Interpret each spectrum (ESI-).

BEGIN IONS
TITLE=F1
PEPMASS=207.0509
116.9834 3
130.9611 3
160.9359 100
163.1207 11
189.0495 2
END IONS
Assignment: Ion formula probably C7H11O7-. This ion alone may not settle the call. Some main peaks are unassigned, so the spectrum may be mixed. Retention 22.8 min. Energy setting: 35.

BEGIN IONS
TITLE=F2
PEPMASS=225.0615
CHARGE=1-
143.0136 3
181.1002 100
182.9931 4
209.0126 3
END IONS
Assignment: Ion formula probably C7H13O8-. This ion alone may not settle the call. Some main peaks are unassigned, so the spectrum may be mixed. The spectrum may be mixed. Retention 22.9 min. Energy setting: 35.

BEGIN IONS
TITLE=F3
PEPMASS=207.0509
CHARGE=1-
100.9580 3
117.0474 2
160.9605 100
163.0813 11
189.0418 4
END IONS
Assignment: Ion formula probably C7H11O7-. This ion alone may not settle the call. Some main peaks are unassigned, so the spectrum may be mixed. Retention 22.8 min. Energy setting: 35.

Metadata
Listed for the study as a whole: Petroselinum crispum, blank sample
Instrument: LTQ-FT (Thermo Fisher Scientific)
This injection: tissue: shoot; organism: Petroselinum crispum; treatment: greenhouse grown
Data set: LC-MS analysis of parsley
